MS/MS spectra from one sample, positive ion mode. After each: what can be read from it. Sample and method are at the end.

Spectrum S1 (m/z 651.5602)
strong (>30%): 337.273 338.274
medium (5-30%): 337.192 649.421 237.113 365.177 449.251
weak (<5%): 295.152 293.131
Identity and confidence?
Tentative composition C38H76NaO6+. Another ion of the same compound would help confirm this. Eluted at 514 s.

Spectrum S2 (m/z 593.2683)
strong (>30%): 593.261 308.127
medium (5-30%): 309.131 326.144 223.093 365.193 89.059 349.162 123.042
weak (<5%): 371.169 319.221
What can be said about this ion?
Tentative composition C34H38N2NaO6+. This scan alone may not settle the call. Eluted at 419 s.

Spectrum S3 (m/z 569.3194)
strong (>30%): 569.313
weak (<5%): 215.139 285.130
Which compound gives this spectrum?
Tentatively dodecaethylene glycol, OCCOCCOCCOCCOCCOCCOCCOCCOCCOCCOCCOCCO (C24H50O13, [M+Na]+). Another ion of the same compound would help confirm this. Eluted at 212 s.

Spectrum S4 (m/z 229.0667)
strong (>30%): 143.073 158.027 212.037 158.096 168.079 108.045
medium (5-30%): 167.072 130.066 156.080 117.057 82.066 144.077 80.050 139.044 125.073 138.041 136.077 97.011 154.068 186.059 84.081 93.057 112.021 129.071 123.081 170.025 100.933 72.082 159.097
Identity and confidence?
C9H13N2O3S+; most likely C9H12N2O3S as [M+H]+. No structure assigned. Eluted at 183 s.
Fragment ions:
212.037 = C9H10NO3S+ (NH3 lost)
186.059 = C8H12NO2S+ (HNCO lost)
170.025 = C7H8NO2S+ (C2H5NO lost)
167.072 = C9H11O3+ (H2N2S lost)
158.027 = C6H8NO2S+ (C3H5NO lost)
154.068 = C8H12NS+ (CHNO3 lost)
136.077 = C8H10NO+ (CH3NO2S lost)
130.066 = C9H8N+ (H5NO3S lost)
123.081 = C8H11O+
112.021 = C5H6NS+
108.045 = C6H6NO+
97.011 = C5H5S+
84.081 = C5H10N+
82.066 = C5H8N+
80.050 = C5H6N+
72.082 = C4H10N+

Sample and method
Source: Homo sapiens
Instrument: maXis
Run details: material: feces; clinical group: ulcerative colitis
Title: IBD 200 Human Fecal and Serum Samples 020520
